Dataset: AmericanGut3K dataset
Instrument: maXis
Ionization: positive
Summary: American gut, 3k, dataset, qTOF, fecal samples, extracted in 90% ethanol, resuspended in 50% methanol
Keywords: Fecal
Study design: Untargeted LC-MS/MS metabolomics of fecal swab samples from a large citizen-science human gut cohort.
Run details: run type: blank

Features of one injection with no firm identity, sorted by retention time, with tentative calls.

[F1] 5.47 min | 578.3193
* (105.0696,24) = C8H9+
* (117.0688,35) = C9H9+
* (121.1016,28) = C9H13+
* (133.0995,34)
* (145.1019,42) = C11H13+
* (147.1161,20) = C11H15+
* (159.1180,46)
* (173.1322,26) = C13H17+
* (201.1637,71) = C15H21+
* (202.1673,34)
* (259.2070,34)
* (261.1823,84)
* (262.1921,25) = C17H26O2+•
* (319.2202,28)
* (341.2079,21)
* (379.2512,33) = C25H33NO2+•
* (441.2481,53) = C23H37O8+
* (461.2489,19)
* (499.2964,43)
* (501.2710,100) = C25H41O10+ (C2H7NO2 lost)
* (502.2733,45)
* (521.2719,64)
Call: Best ion formula, uncertain: C27H48NO12+. This scan alone may not settle the call. Estimated probability 0.86.

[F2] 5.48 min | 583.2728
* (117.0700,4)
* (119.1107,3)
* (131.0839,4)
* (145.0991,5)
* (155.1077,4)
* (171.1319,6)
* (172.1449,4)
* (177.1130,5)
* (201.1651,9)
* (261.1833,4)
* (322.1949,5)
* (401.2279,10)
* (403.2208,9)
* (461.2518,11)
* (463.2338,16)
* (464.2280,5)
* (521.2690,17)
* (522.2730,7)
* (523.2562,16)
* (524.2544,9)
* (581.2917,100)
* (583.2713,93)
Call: Best ion formula, uncertain: C27H44NaO12+. This scan alone may not settle the call.

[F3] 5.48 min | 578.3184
* (117.0724,21)
* (121.1008,14) = C9H13+
* (131.0857,42) = C10H11+
* (135.1152,16)
* (145.0997,23)
* (159.1165,12) = C12H15+
* (175.1446,15)
* (201.1626,100) = C15H21+
* (259.2046,28) = C18H27O+
* (261.1898,27)
* (319.2253,14) = C20H31O3+
* (379.2481,18) = C22H35O5+
* (401.2338,14) = C24H33O5+
* (439.2690,30) = C24H39O7+
* (441.2465,16) = C23H37O8+
* (461.2522,26) = C26H37O7+
* (499.2879,44) = C26H43O9+ (CH5NO3 lost)
* (500.2940,18)
* (501.2689,67) = C25H41O10+ (C2H7NO2 lost)
* (521.2660,18)
* (522.2744,18)
* (578.3173,17) = C27H48NO12+ (precursor)
Call: Best ion formula, uncertain: C27H48NO12+. Estimated probability 0.58.

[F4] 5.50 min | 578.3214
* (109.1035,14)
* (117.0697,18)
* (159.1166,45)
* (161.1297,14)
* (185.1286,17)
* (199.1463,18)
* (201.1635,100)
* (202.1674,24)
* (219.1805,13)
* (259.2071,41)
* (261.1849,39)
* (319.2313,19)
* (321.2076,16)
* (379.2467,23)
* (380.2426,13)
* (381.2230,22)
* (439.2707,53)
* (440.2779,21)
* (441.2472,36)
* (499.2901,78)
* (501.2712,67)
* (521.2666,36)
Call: By mass alone: 159.1166 C12H15+, 117.0697 C9H9+. No formula scored well. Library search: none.

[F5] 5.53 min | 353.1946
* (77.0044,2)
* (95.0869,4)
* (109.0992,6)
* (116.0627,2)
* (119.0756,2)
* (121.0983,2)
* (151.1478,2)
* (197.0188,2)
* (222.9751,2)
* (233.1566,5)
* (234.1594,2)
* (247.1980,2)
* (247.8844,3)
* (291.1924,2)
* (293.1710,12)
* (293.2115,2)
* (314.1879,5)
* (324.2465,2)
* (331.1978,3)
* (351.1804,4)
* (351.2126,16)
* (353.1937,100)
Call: The ion is C17H30NaO6+. This scan alone may not settle the call.

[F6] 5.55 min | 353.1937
* (81.0705,6) = C6H9+
* (91.0504,1)
* (95.0854,3) = C7H11+
* (151.1496,10)
* (169.1005,1) = C13H13+
* (179.1391,1) = C10H20NaO+
* (185.0265,3)
* (201.0710,1)
* (201.1766,2)
* (213.0356,1) = C7H10NaO6+
* (233.1492,2) = C13H22NaO2+
* (271.1829,2)
* (291.1852,3)
* (293.1715,21) = C15H26NaO4+ (C2H4O2 lost)
* (294.1798,2)
* (295.1771,1)
* (313.1905,1)
* (331.1882,2)
* (331.3000,1)
* (335.2821,2)
* (351.2113,7)
* (353.1930,100) = C17H30NaO6+ (precursor)
Call: The ion is C17H30NaO6+. This scan alone may not settle the call. Estimated probability 0.91.

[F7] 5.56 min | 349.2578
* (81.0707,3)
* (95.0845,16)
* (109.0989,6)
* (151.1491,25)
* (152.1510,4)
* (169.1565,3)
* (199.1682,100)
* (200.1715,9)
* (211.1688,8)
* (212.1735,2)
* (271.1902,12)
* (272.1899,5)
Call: Ranked ion formulas (unconfirmed): C18H37O6+ (score 0.51, explains 41%). If right, neutral C18H36O6, [M+H]+. If C18H37O6+: fragments: 271.1902 C15H27O4+, 199.1682 C12H23O2+, 95.0845 C7H11+. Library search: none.

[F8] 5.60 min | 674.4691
* (89.0593,6) = C4H9O2+ (piece *CCOCCO)
* (133.0856,6)
* (177.1120,3)
* (199.1691,99) = C12H23O2+ (piece *CCOC(=O)CCCCCCCCC)
* (200.1728,13)
* (657.4403,16) = C32H65O13+ (NH3 lost)
* (658.4462,7)
* (674.4684,100) = C32H68NO13+ (precursor)
Call: Likely CCCCCCCCCC(=O)OCCOCCOCCOCCOCCOCCOCCOCCOCCOCCOCCO (C32H64O13, [M+NH4]+). Likely class: Fatty Acyls. Estimated probability 0.76.
Structure candidates for C32H64O13 [M+NH4]+, most likely first: CCCCCCCCCC(=O)OCCOCCOCCOCCOCCOCCOCCOCCOCCOCCOCCO, p=0.76; something else, p=0.24

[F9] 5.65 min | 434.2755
* (81.0704,15) = C6H9+
* (93.0694,19) = C7H9+
* (95.0832,16)
* (109.1031,18)
* (135.1162,41) = C10H15+
* (175.1474,23) = C13H19+
* (177.1632,99) = C13H21+
* (178.1680,17)
* (199.1684,100) = C12H23O2+
* (217.1956,38) = C16H25+
* (235.2069,34)
* (237.1925,45)
* (282.1538,15) = C11H24NO7+
* (295.2312,31)
* (296.2300,21)
* (297.2083,48) = C20H27NO+•
* (304.1890,13) = C18H26NO3+
* (317.2058,28)
* (355.2457,16) = C20H35O5+ (CH5NO3 lost)
* (357.2275,63) = C19H33O6+ (C2H7NO2 lost)
* (377.2199,16)
* (432.7448,18)
Call: Best ion formula, uncertain: C21H40NO8+. This scan alone may not settle the call. Estimated probability 0.81.

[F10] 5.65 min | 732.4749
* (89.0593,5) = C4H9O2+
* (145.1021,6)
* (171.1124,5)
* (177.1099,7)
* (199.1428,7)
* (199.1696,100) = C12H23O2+
* (200.1759,17)
* (235.1447,5)
* (237.1691,5) = C11H25O5+
* (257.1745,6) = C14H25O4+
* (326.2716,8)
* (372.1652,5) = C17H26NO8+
* (385.1810,7)
* (401.1671,6)
* (419.1794,8)
* (429.2618,12)
* (437.1788,8)
* (609.3265,7)
* (669.3337,5)
* (729.4312,6)
* (730.5378,10)
* (732.4716,47) = C34H70NO15+ (precursor)
Call: [M+NH4]+ of C34H66O15; best candidate, uncertain: CCCCCCCCCC(=O)OCCOCCOCCOCCOCCOCCOCCOCCOCCOCCOCCOCC(=O)O. Likely class: Carboxylic acids and derivatives. This scan alone may not settle the call. Estimated probability 0.51.
Structure candidates for C34H66O15 [M+NH4]+, most likely first: CCCCCCCCCC(=O)OCCOCCOCCOCCOCCOCCOCCOCCOCCOCCOCCOCC(=O)O, p=0.51; CCCCCCCCCC(=O)OCCOC(=O)COCCOCCOCCOCCOCCOCCOCCOCCOCCOCCO (in silico), p=0.05; something else, p=0.44

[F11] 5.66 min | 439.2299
* (79.0546,2) = C6H7+
* (83.0852,4) = C6H11+
* (87.0444,3) = C4H7O2+
* (89.0609,2)
* (95.0851,2) = C7H11+
* (97.1030,2)
* (107.0860,3) = C8H11+
* (133.0934,3)
* (177.1659,4)
* (188.1003,2)
* (199.1699,25) = C12H23O2+
* (200.1754,6)
* (238.1862,2)
* (317.2166,2)
* (319.1872,10) = C17H28NaO4+
* (320.1884,4)
* (379.2113,7) = C21H31O6+ (H5NaO2 lost)
* (380.2159,5)
* (424.3188,2)
* (437.1938,5)
* (437.2508,29)
* (439.2304,100) = C21H36NaO8+ (precursor)
Call: Ion C21H36NaO8+, likely [M+Na]+ of C21H36O8; structure open. Likely class: Carboxylic acids and derivatives. Estimated probability 0.85.
Structure candidates for C21H36O8 [M+Na]+, most likely first: [(2S,3S,4R)-2,3,4-triacetyloxytridecyl] acetate, CCCCCCCCCC(OC(C)=O)C(OC(C)=O)C(COC(C)=O)OC(C)=O, p=0.16; [7-acetyloxy-4,4-bis(3-acetyloxypropyl)heptyl] acetate, CC(=O)OCCCC(CCCOC(C)=O)(CCCOC(C)=O)CCCOC(C)=O, p=0.09; something else, p=0.75

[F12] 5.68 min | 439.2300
* (93.0698,1) = C7H9+
* (107.0855,1) = C8H11+
* (121.1011,2) = C9H13+
* (135.1162,2) = C10H15+
* (173.1523,2) = C10H21O2+
* (177.1650,2)
* (178.1648,2)
* (199.1697,6) = C12H23O2+
* (235.2051,1) = C16H27O+
* (237.1810,1) = C13H26NaO2+
* (259.1676,2) = C15H24NaO2+
* (297.2037,1)
* (319.1856,5) = C17H28NaO4+
* (320.1928,2)
* (377.2282,2) = C20H34NaO5+ (CH2O3 lost)
* (378.2303,1)
* (379.2087,11) = C19H32NaO6+ (C2H4O2 lost)
* (380.2124,3)
* (423.3293,2)
* (437.2119,3)
* (437.2529,12)
* (439.2301,100) = C21H36NaO8+ (precursor)
Call: Ion C21H36NaO8+, likely [M+Na]+ of C21H36O8; structure open. Likely class: Carboxylic acids and derivatives. Estimated probability 0.94.

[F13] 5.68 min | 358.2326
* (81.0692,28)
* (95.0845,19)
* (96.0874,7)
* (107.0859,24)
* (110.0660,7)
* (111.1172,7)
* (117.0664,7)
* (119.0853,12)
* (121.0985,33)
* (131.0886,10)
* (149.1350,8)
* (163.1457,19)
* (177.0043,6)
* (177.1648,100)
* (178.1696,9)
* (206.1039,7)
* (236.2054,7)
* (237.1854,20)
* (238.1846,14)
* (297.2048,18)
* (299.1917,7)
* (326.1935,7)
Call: Best ion formula, uncertain: C21H32N3S+. This scan alone may not settle the call.

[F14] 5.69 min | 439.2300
* (81.0716,1)
* (95.0863,1) = C7H11+
* (107.0851,1) = C8H11+
* (121.1000,2) = C9H13+
* (135.1177,3)
* (177.1611,3)
* (178.1664,1)
* (201.1659,1)
* (259.1630,2)
* (317.2108,1) = C20H29O3+
* (319.1877,4)
* (320.1933,1)
* (377.2296,2) = C20H34NaO5+ (CH2O3 lost)
* (379.1472,1)
* (379.2112,12) = C21H31O6+ (H5NaO2 lost)
* (380.2131,4)
* (381.2169,2)
* (423.3297,2)
* (433.1888,1)
* (437.1873,1)
* (437.2474,7)
* (439.2305,100) = C21H36NaO8+ (precursor)
Call: The ion is C21H36NaO8+. This scan alone may not settle the call. Estimated probability 0.92.

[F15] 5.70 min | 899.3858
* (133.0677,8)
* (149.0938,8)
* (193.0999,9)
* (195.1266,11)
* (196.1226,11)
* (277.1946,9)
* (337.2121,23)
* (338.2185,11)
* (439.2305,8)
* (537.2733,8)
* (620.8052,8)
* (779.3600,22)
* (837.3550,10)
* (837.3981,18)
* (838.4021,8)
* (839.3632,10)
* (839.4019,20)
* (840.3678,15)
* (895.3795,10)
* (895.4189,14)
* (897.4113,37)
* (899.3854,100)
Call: Best ion formula, uncertain: C41H64NaO20+. This scan alone may not settle the call.

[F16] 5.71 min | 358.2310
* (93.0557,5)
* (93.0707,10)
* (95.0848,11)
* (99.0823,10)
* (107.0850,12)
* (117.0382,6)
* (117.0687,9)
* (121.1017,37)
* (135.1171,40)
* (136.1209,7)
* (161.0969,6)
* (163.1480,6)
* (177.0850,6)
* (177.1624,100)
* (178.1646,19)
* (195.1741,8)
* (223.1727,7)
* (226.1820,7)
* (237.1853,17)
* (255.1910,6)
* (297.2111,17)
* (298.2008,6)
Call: By mass alone: 163.1480 C12H19+, 135.1171 C10H15+, 121.1017 C9H13+, 107.0850 C8H11+, 95.0848 C7H11+. No formula scored well. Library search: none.

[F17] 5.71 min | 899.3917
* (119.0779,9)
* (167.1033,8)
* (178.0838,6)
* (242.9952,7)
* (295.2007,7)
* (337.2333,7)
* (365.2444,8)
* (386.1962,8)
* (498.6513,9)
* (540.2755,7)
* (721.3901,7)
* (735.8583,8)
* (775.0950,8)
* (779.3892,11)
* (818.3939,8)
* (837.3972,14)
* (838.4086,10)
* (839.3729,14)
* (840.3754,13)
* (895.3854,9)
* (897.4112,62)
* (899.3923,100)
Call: Best ion formula, uncertain: C41H64NaO20+. This scan alone may not settle the call.

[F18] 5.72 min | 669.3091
* (143.0842,2) = C11H11+
* (145.1007,2) = C11H13+
* (147.1141,3)
* (171.1150,3)
* (227.1790,10) = C17H23+
* (287.2044,4)
* (309.1886,2) = C14H29O7+
* (313.2233,2)
* (345.1956,4)
* (359.2252,4)
* (429.2245,6) = C23H34NaO6+
* (487.2724,2) = C21H43O12+
* (489.2421,2) = C25H38NaO8+
* (547.2874,3)
* (549.2695,4) = C29H41O10+
* (589.3254,3)
* (607.3135,7)
* (608.3051,3) = C28H48O14+•
* (609.2903,22)
* (610.2897,5)
* (667.3298,23)
* (669.3092,100) = C31H50NaO14+ (precursor)
Call: Best ion formula, uncertain: C31H50NaO14+. Estimated probability 0.71.

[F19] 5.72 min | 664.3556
* (93.0723,9)
* (129.0675,10)
* (131.0836,8)
* (157.1000,9) = C12H13+
* (159.1130,11)
* (171.1156,15) = C13H15+
* (185.1348,18)
* (227.1795,100) = C17H23+
* (228.1836,23)
* (287.2025,45)
* (347.2191,25) = C21H31O4+
* (369.2023,8)
* (407.2374,10)
* (489.2509,13) = C20H41O13+
* (525.3048,8) = C28H45O9+
* (527.2870,12)
* (586.3306,10) = C30H50O11+•
* (587.3049,81) = C29H47O12+ (C2H7NO2 lost)
* (588.3127,12) = C29H48O12+•
* (607.3091,12)
* (609.2861,17)
* (664.3545,21) = C31H54NO14+ (precursor)
Call: Best ion formula, uncertain: C31H54NO14+. Another ion of the same compound would help confirm this. Estimated probability 0.76.

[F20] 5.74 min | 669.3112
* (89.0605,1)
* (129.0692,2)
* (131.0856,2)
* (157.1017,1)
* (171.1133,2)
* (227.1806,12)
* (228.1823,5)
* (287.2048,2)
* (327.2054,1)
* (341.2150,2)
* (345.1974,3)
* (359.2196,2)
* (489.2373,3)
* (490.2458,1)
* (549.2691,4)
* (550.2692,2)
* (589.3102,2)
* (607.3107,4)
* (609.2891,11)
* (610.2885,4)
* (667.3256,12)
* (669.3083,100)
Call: Best ion formula, uncertain: C31H50NaO14+. This scan alone may not settle the call.

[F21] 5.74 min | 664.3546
* (81.0693,6) = C6H9+
* (119.0880,7)
* (133.1025,9)
* (145.0990,10)
* (157.1004,8) = C12H13+
* (171.1145,7)
* (227.1800,100) = C17H23+
* (228.1818,13)
* (285.2244,7)
* (287.2010,26) = C19H27O2+
* (288.2101,7)
* (347.2234,20) = C24H29NO+•
* (465.2881,6)
* (467.2613,7) = C25H39O8+
* (527.2861,12) = C27H43O10+
* (549.2644,7)
* (585.3254,7) = C30H49O11+ (CH5NO3 lost)
* (587.3051,70) = C29H47O12+ (C2H7NO2 lost)
* (588.3090,24)
* (607.3073,7)
* (609.2795,13)
* (664.3525,10) = C31H54NO14+ (precursor)
Call: Best ion formula, uncertain: C31H54NO14+. Another ion of the same compound would help confirm this. Estimated probability 0.72.

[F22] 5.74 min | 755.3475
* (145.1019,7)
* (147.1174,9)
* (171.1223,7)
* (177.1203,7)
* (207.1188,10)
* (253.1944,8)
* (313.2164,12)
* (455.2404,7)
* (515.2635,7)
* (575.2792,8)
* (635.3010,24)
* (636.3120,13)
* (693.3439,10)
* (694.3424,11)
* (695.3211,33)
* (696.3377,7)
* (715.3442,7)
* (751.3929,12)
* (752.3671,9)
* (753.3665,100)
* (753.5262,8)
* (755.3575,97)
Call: By mass alone: 147.1174 C11H15+, 145.1019 C11H13+. No formula scored well. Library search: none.
